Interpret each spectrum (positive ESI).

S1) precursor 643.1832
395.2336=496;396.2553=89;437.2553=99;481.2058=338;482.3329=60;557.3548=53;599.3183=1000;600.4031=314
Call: Tentative composition C26H36NaO17+. Another ion of the same compound would help confirm this. Much of the strong signal is not assigned to this ion. Retention 43.5 min. Energy setting: 35.

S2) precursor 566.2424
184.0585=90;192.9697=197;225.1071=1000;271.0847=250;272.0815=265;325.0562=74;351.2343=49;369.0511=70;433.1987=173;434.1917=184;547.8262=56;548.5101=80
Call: No formula scored well. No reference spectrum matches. Retention 44.3 min. Energy setting: 35.

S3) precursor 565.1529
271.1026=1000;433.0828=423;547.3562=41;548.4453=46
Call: Tentative formulas, best first: C19H34O17P+ (score 0.78, explains 42%); C21H29N2O16+ (score 0.12, explains 42%). If right, neutral C19H33O17P, [M+H]+. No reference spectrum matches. Retention 55.4 min. Energy setting: 35.

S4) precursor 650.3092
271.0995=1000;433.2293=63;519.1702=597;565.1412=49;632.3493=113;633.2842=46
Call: Tentative formulas, best first: C32H48N3O9S+ (score 0.21, explains 68%). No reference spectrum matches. Retention 57.5 min. Energy setting: 35.

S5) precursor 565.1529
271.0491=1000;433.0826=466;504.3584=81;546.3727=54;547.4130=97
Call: Tentative formulas, best first: C21H29N2O16+ (score 0.12, explains 44%). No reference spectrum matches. Retention 56.0 min. Energy setting: 35.

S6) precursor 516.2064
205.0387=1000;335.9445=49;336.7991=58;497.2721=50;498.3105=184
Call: Tentative formulas, best first: C27H36NO5P2+ (score 0.10, explains 38%). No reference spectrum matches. Retention 51.7 min. Energy setting: 35.

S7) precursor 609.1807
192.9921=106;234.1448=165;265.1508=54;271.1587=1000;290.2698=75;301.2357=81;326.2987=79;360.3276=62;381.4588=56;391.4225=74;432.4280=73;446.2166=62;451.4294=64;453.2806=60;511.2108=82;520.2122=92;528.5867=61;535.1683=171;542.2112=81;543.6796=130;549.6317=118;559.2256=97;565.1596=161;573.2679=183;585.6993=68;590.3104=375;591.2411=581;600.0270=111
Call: Tentative composition C28H33O15+. Another ion of the same compound would help confirm this. Much of the strong signal is not assigned to this ion. Retention 44.8 min. Energy setting: 35.

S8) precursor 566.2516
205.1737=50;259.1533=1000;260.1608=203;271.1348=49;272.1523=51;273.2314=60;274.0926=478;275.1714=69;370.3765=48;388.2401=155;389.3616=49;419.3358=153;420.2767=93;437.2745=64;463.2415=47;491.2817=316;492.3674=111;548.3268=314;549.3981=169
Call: No formula scored well. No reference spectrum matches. Retention 52.9 min. Energy setting: 35.

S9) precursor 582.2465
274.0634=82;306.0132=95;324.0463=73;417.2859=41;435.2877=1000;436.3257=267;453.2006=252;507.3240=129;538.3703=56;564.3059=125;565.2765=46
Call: Tentative formulas, best first: C23H46NNaO10PS+ (score 0.11, explains 71%). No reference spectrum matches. Retention 59.5 min. Energy setting: 35.

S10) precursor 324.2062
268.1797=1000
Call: Tentative composition C20H26N3O+. Retention 52.4 min. Energy setting: 35.
Peak assignments: 268.1797 C17H22N3+ (loss of C3H4O)

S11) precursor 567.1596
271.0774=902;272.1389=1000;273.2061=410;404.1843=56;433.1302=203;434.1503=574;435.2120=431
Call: Tentative formulas, best first: C27H32N2NaO6S2+ (score 0.11, explains 100%). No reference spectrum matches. Retention 45.8 min. Energy setting: 35.

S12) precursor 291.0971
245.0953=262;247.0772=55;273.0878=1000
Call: Precursor loses H2O to 273.0878. Tentative formulas, best first: C14H15N2O5+ (score 0.86, explains 36%). If right, neutral C14H14N2O5, [M+H]+. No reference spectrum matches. Retention 46.3 min. Energy setting: 35.

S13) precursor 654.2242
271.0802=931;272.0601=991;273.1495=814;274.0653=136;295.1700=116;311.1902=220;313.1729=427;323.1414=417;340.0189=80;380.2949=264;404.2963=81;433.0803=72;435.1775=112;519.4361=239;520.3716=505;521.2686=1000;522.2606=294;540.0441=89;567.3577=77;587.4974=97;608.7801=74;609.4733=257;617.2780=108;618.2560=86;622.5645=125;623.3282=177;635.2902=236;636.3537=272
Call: Tentative composition C26H40NO18+. Retention 52.5 min. Energy setting: 35.

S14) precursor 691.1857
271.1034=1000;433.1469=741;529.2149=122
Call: Tentative formulas, best first: C22H40N2NaO19S+ (score 0.11, explains 73%). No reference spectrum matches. The spectrum may be mixed. Retention 48.7 min. Energy setting: 35.

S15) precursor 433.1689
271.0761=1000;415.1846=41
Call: Tentative formulas, best first: C24H25N4O2S+ (score 0.17, explains 64%). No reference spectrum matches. The spectrum may be mixed. Retention 44.8 min. Energy setting: 35.

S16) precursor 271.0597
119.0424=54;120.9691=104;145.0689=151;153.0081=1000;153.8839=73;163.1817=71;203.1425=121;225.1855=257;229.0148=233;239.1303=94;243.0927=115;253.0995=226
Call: Composition C15H11O5+; not identified further. Possibly formed in the source. Much of the strong signal is not assigned to this ion. Retention 45.8 min. Energy setting: 35.

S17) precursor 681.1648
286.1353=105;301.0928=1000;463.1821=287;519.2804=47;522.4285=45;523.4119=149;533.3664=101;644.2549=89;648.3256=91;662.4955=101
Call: Tentative formulas, best first: C30H33O18+ (score 0.58, explains 41%). If right, neutral C30H32O18, [M+H]+. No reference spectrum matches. Retention 47.5 min. Energy setting: 35.

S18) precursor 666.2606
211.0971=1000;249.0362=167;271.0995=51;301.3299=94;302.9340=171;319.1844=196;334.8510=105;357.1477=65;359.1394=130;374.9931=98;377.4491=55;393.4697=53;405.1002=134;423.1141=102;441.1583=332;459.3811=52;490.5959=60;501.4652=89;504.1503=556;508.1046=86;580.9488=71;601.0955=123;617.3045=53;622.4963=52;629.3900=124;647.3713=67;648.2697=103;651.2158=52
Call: Tentative composition C28H44NO17+. Retention 43.6 min. Energy setting: 35.

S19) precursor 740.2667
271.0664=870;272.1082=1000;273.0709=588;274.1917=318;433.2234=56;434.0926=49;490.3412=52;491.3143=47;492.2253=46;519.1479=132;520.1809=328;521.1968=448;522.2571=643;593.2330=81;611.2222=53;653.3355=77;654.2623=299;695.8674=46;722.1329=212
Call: Tentative formulas, best first: C36H42N3O14+ (score 0.11, explains 85%). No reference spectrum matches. Retention 49.2 min. Energy setting: 35.

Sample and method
Listed for the study as a whole: Petroselinum crispum, blank sample
MS platform: LTQ-FT (Thermo Fisher Scientific)
Run details: organism: Petroselinum crispum; treatment: cultivation shelf grown; tissue: root; cultivar: Paramount
Dataset: LC-MS analysis of parsley
